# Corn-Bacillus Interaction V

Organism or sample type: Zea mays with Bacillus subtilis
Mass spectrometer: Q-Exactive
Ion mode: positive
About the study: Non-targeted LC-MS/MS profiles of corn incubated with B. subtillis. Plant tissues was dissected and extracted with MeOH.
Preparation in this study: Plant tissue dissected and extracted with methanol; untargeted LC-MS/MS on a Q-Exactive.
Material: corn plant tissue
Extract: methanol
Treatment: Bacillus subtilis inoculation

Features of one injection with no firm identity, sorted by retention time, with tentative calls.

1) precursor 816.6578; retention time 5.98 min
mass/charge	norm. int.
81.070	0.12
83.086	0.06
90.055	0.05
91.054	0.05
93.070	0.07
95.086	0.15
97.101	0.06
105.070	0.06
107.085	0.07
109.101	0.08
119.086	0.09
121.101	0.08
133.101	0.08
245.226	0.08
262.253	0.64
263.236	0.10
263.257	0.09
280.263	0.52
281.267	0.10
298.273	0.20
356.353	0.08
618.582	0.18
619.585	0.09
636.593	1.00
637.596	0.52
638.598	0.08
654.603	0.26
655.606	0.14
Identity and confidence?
C46H90NO10+; most likely C46H89NO10 as [M+H]+. No structure assigned. (p = 0.85).
Annotated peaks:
- 81.070: C6H9+
- 83.086: C6H11+
- 90.055: C3H8NO2+
- 91.054: C7H7+
- 93.070: C7H9+
- 95.086: C7H11+
- 97.101: C7H13+
- 105.070: C8H9+
- 107.085: C8H11+
- 109.101: C8H13+
- 119.086: C9H11+
- 121.101: C9H13+
- 133.101: C10H13+
- 245.226: C18H29+
- 262.253: C18H32N+
- 263.236: C18H31O+
- 280.263: C18H34NO+
- 298.273: C18H36NO2+
- 356.353: C22H46NO2+
- 618.582: C40H76NO3+
- 636.593: C40H78NO4+
- 654.603: C40H80NO5+
- 655.606: C44H79O3+

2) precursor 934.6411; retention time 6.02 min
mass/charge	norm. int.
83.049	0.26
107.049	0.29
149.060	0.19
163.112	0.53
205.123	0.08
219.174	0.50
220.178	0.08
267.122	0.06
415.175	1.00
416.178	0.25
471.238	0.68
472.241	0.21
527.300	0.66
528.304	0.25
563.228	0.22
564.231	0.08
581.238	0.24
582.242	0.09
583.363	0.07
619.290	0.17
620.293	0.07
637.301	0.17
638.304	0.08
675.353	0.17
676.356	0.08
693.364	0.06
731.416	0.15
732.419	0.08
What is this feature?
Likely CC(C)(C)c1cc(CCC(=O)OCC(CO)(COC(=O)CCc2cc(C(C)(C)C)c(O)c(C(C)(C)C)c2)COC(=O)CCc2cc(C(C)(C)C)c(O)c(C(C)(C)C)c2)cc(C(C)(C)C)c1O (C56H84O10, [M+NH4]+). (p = 0.75).
Annotated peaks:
- 83.049: C5H7O+
- 107.049: C7H7O+ hydroxybenzyl
- 149.060: C9H9O2+
- 163.112: C11H15O+
- 205.123: C13H17O2+
- 219.174: C15H23O+ from *Cc1cc(C(C)(C)C)c(O)c(C(C)(C)C)c1
- 267.122: C14H19O5+
- 415.175: C23H27O7+
- 471.238: C27H35O7+
- 527.300: C31H43O7+
- 581.238: C32H37O10+
- 583.363: C35H51O7+
- 637.301: C36H45O10+
- 693.364: C40H53O10+
Candidates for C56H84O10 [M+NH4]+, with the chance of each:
- CC(C)(C)c1cc(CCC(=O)OCC(CO)(COC(=O)CCc2cc(C(C)(C)C)c(O)c(C(C)(C)C)c2)COC(=O)CCc2cc(C(C)(C)C)c(O)c(C(C)(C)C)c2)cc(C(C)(C)C)c1O (0.75)
- not listed (0.25)

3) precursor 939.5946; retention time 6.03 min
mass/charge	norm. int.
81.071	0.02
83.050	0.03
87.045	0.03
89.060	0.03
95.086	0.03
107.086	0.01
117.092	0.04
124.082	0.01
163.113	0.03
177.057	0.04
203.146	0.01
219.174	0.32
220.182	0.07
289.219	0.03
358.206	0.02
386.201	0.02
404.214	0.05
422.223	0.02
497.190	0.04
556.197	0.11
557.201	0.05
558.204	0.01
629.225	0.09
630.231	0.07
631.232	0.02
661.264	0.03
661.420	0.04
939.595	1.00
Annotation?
Tentatively the lipid PI 42:6 (C51H87O13P, [M+H]+). This scan alone may not settle the call. (p = 0.69).
Annotated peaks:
- 81.071: C6H9+
- 83.050: C5H7O+
- 87.045: C4H7O2+
- 95.086: C7H11+
- 219.174: C15H23O+
- 220.182: C15H24O+•
- 404.214: C30H28O+•
- 661.420: C38H62O7P+
- 939.595: C51H88O13P+ (precursor)

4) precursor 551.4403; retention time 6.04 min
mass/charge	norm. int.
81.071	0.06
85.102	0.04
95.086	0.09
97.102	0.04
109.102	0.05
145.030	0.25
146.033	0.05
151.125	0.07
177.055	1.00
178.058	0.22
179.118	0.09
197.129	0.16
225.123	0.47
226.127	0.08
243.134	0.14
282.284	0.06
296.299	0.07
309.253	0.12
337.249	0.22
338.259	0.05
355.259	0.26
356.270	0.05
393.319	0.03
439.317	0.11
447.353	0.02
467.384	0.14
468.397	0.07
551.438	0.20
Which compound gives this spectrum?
Ion formula probably C32H59N2O5+. This scan alone may not settle the call. (p = 0.73).
Annotated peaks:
- 81.071: C6H9+
- 85.102: C6H13+
- 95.086: C7H11+
- 97.102: C7H13+
- 177.055: C10H9O3+
- 179.118: C10H15N2O+
- 197.129: C10H17N2O2+
- 225.123: C11H17N2O3+
- 243.134: C11H19N2O4+
- 309.253: C18H33N2O2+
- 337.249: C19H33N2O3+
- 355.259: C19H35N2O4+
- 439.317: C24H43N2O5+
- 467.384: C27H51N2O4+
- 551.438: C32H59N2O5+ (precursor)

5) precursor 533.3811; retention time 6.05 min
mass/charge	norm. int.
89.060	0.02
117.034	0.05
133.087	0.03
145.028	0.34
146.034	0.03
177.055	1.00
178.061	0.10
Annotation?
[M+H]+ of C32H52O6; probably COc1cc(C=CC(=O)OCCCCCCCCCCCCCCCCCCCCCC(=O)O)ccc1O or a near isomer. Class: Cinnamic acids and derivatives. (p = 0.71).
Annotated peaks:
- 117.034: C8H5O+
- 145.028: C9H5O2+
- 177.055: C10H9O3+
Candidates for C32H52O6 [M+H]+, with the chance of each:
- COc1cc(C=CC(=O)OCCCCCCCCCCCCCCCCCCCCCC(=O)O)ccc1O (0.71)
- not listed (0.29)

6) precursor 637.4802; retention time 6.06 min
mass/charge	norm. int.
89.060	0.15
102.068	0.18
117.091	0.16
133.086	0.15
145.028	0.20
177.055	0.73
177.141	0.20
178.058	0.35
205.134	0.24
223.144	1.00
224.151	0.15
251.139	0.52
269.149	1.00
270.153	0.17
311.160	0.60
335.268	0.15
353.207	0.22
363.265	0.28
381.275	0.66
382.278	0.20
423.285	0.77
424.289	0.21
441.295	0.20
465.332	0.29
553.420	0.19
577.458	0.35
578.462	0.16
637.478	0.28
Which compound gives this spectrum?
Precursor loses C2H4O2 to 577.458. By mass alone: 133.086 C6H13O3+, 117.091 C6H13O2+, 89.060 C4H9O2+. Often a marker: 89.060 (polyethylene glycol unit); isomers are possible.

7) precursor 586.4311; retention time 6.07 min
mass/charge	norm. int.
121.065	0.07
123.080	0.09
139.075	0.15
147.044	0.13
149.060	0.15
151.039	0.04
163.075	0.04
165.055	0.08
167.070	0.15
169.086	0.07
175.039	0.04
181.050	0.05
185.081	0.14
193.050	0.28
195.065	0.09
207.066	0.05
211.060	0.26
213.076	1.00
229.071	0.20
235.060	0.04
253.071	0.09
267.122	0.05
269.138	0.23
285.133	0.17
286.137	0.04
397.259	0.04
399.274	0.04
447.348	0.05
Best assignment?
Ion formula probably C32H60NO8+. (p = 0.59).
Annotated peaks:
- 121.065: C8H9O+
- 123.080: C8H11O+
- 139.075: C8H11O2+
- 147.044: C9H7O2+
- 149.060: C9H9O2+
- 165.055: C9H9O3+
- 167.070: C9H11O3+
- 169.086: C9H13O3+
- 175.039: C10H7O3+
- 181.050: C9H9O4+
- 185.081: C9H13O4+
- 193.050: C10H9O4+
- 195.065: C10H11O4+
- 207.066: C11H11O4+
- 211.060: C10H11O5+
- 213.076: C10H13O5+
- 229.071: C10H13O6+
- 253.071: C12H13O6+
- 267.122: C14H19O5+
- 269.138: C14H21O5+
- 285.133: C14H21O6+
- 399.274: C22H39O6+

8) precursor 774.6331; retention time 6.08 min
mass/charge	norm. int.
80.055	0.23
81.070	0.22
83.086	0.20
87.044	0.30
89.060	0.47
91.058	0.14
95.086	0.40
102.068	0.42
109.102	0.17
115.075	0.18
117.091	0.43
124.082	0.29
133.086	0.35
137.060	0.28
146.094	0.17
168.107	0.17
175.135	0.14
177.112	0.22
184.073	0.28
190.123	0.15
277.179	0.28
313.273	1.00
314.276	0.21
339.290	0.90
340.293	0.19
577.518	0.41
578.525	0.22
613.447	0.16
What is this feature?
By mass alone: 133.086 C6H13O3+, 95.086 C7H11+, 89.060 C4H9O2+, 87.044 C4H7O2+, 83.086 C6H11+, 81.070 C6H9+. Often a marker: 133.086 (polyethylene glycol unit), 89.060 (polyethylene glycol unit); isomers are possible.

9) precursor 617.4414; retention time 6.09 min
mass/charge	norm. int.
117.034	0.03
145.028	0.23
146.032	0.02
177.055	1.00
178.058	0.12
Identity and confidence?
[M+H]+ of C37H60O7; a weak lead is COc1cc(C=CC(=O)OCC2COC(=O)CCCCCCCCCCCCCCCCCCCCCCCO2)ccc1O or something close to it. (p = 0.51).
Annotated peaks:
- 145.028: C9H5O2+
- 177.055: C10H9O3+
Candidates, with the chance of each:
- COc1cc(C=CC(=O)OCC2COC(=O)CCCCCCCCCCCCCCCCCCCCCCCO2)ccc1O as [M+H]+ (0.32)
- COc1cc(C=CC(=O)OCCCCCCCCCCCCCCCCCCCCCCCC(=O)OCC(O)CO)ccc1O as [M+H-H2O]+ (0.09)
- not listed (0.59)

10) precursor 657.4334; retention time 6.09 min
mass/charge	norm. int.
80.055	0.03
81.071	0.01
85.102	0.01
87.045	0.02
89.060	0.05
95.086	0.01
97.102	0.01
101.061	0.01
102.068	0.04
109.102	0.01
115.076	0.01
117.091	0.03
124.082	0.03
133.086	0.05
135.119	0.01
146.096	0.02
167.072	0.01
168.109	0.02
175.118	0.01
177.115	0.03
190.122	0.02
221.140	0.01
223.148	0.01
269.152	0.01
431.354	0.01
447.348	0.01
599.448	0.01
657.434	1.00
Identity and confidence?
By mass alone: 146.096 C10H12N+, 133.086 C6H13O3+, 115.076 C6H11O2+, 109.102 C8H13+, 101.061 C5H9O2+, 97.102 C7H13+, 95.086 C7H11+, 89.060 C4H9O2+, 87.045 C4H7O2+, 85.102 C6H13+, 81.071 C6H9+. Often a marker: 133.086 (polyethylene glycol unit), 89.060 (polyethylene glycol unit); isomers are possible.

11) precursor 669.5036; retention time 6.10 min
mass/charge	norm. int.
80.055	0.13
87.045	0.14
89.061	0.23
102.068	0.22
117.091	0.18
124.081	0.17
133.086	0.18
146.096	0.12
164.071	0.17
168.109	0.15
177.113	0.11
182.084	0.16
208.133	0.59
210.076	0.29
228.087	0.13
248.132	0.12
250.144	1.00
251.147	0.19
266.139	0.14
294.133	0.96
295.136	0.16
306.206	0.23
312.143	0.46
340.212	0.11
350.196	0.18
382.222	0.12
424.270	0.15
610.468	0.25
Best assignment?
By mass alone: 146.096 C10H12N+, 133.086 C6H13O3+, 117.091 C6H13O2+. Often a marker: 133.086 (polyethylene glycol unit); isomers are possible. Formula candidates: C37H69N2O8+ 0.08.

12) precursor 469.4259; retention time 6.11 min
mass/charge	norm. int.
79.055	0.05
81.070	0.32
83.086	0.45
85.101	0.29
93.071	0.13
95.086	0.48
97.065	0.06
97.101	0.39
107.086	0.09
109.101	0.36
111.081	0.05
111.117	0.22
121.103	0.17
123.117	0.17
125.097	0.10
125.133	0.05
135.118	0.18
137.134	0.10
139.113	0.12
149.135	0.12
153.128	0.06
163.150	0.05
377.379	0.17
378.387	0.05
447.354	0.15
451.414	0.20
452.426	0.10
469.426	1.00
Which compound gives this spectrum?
Tentatively the lipid MG 26:1 (C29H56O4, [M+H]+). (p = 0.52).
Annotated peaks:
- 79.055: C6H7+
- 81.070: C6H9+
- 83.086: C6H11+
- 85.101: C6H13+
- 93.071: C7H9+
- 95.086: C7H11+
- 97.065: C6H9O+
- 97.101: C7H13+
- 107.086: C8H11+
- 109.101: C8H13+
- 111.081: C7H11O+
- 111.117: C8H15+
- 123.117: C9H15+
- 125.133: C9H17+
- 153.128: C10H17O+
- 377.379: C26H49O+
- 451.414: C29H55O3+
- 469.426: C29H57O4+ (precursor)

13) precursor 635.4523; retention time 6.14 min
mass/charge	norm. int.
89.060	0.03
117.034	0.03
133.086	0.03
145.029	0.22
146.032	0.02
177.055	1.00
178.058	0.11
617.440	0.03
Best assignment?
[M+H]+ of C37H62O8; a weak lead is COc1cc(C=CC(=O)OCCCCCCCCCCCCCCCCCCCCCCCC(=O)OCC(O)CO)ccc1O or something close to it. Class: Cinnamic acids and derivatives. (p = 0.52).
Annotated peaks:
- 145.029: C9H5O2+
- 177.055: C10H9O3+
Candidates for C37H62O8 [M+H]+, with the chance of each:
- COc1cc(C=CC(=O)OCCCCCCCCCCCCCCCCCCCCCCCC(=O)OCC(O)CO)ccc1O (0.24)
- COc1cc(C=CC(=O)OCC(O)COC(=O)CCCCCCCCCCCCCCCCCCCCCCCO)ccc1O (in silico) (0.03)
- not listed (0.73)

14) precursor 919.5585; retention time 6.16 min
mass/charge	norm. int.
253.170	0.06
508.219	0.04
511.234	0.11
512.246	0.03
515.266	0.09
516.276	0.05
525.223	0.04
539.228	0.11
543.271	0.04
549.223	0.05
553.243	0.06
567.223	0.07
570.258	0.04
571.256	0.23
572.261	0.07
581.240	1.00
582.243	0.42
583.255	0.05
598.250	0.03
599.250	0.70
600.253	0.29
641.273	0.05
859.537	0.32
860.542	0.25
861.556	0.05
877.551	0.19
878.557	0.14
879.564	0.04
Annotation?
Ion formula probably C55H75N4O8+. This scan alone may not settle the call. (p = 0.72).
Annotated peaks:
- 253.170: C17H21N2+
- 516.276: C32H38NO5+
- 539.228: C31H31N4O5+
- 543.271: C29H39N2O8+
- 549.223: C30H33N2O8+
- 553.243: C32H33N4O5+
- 567.223: C32H31N4O6+
- 571.256: C32H35N4O6+
- 581.240: C33H33N4O6+
- 583.255: C33H35N4O6+
- 599.250: C33H35N4O7+
- 859.537: C53H71N4O6+
- 861.556: C53H73N4O6+
- 877.551: C53H73N4O7+
- 878.557: C53H74N4O7+•

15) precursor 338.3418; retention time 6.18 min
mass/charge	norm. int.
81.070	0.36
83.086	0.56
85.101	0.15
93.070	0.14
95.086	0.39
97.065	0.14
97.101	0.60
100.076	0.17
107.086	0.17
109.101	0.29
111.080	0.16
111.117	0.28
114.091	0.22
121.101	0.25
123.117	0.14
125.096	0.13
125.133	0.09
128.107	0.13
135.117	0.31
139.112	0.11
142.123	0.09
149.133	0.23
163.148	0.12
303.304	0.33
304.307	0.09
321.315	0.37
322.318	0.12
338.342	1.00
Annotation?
C22H44NO+; most likely C22H43NO as [M+H]+. No structure assigned. Class: Fatty Acyls. (p = 0.98).
Annotated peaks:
- 81.070: C6H9+
- 83.086: C6H11+
- 85.101: C6H13+
- 93.070: C7H9+
- 95.086: C7H11+
- 97.065: C6H9O+
- 97.101: C7H13+
- 100.076: C5H10NO+
- 107.086: C8H11+
- 109.101: C8H13+
- 111.080: C7H11O+
- 111.117: C8H15+
- 114.091: C6H12NO+
- 121.101: C9H13+
- 123.117: C9H15+
- 125.096: C8H13O+
- 125.133: C9H17+
- 128.107: C7H14NO+
- 135.117: C10H15+
- 139.112: C9H15O+
- 142.123: C8H16NO+
- 149.133: C11H17+
- 163.148: C12H19+
- 303.304: C22H39+
- 321.315: C22H41O+
- 338.342: C22H44NO+ (precursor)

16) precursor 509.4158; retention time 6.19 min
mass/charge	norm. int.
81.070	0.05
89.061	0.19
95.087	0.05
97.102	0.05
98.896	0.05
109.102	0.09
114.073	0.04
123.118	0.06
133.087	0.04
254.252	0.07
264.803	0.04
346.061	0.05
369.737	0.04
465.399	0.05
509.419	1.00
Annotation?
By mass alone: 123.118 C9H15+, 97.102 C7H13+, 81.070 C6H9+.

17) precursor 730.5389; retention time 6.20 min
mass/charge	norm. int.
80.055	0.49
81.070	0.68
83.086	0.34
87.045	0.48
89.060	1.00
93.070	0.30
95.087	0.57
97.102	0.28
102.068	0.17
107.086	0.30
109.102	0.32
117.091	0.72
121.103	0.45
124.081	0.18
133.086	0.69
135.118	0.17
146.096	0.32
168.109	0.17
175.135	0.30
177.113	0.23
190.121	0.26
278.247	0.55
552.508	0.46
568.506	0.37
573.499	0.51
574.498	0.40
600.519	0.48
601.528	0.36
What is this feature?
Ion formula probably C40H77NO8P+. Class: Glycerophospholipids. (p = 0.90).
Annotated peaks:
- 81.070: C6H9+
- 83.086: C6H11+
- 87.045: C4H7O2+
- 93.070: C7H9+
- 95.087: C7H11+
- 97.102: C7H13+
- 107.086: C8H11+
- 117.091: C6H13O2+
- 175.135: C12H17N+•
- 278.247: C18H32NO+
- 573.499: C34H70O4P+
- 574.498: C33H69NO4P+

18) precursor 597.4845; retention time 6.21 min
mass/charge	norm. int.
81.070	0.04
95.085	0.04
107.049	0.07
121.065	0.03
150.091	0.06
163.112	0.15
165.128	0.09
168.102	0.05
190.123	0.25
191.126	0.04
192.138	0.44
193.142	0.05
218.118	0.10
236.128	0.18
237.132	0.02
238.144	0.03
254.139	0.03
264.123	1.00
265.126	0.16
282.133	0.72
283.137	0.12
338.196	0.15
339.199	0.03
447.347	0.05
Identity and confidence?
Ion formula probably C39H65O4+. This scan alone may not settle the call. Some main peaks are unassigned, so the spectrum may be mixed.

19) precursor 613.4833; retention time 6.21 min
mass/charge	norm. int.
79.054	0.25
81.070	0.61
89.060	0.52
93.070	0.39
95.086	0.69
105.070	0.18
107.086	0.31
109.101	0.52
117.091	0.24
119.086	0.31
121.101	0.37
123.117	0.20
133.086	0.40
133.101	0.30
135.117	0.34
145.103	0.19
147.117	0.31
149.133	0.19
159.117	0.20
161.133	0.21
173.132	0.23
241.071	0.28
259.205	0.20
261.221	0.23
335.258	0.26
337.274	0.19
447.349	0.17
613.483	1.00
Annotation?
Ion formula probably C39H65O5+.
Annotated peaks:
- 79.054: C6H7+
- 81.070: C6H9+
- 93.070: C7H9+
- 95.086: C7H11+
- 105.070: C8H9+
- 107.086: C8H11+
- 109.101: C8H13+
- 117.091: C6H13O2+
- 119.086: C9H11+
- 121.101: C9H13+
- 123.117: C9H15+
- 133.101: C10H13+
- 135.117: C10H15+
- 147.117: C11H15+
- 149.133: C11H17+
- 159.117: C12H15+
- 161.133: C12H17+
- 173.132: C13H17+
- 259.205: C18H27O+
- 261.221: C18H29O+
- 335.258: C21H35O3+
- 337.274: C21H37O3+
- 447.349: C28H47O4+
- 613.483: C39H65O5+ (precursor)
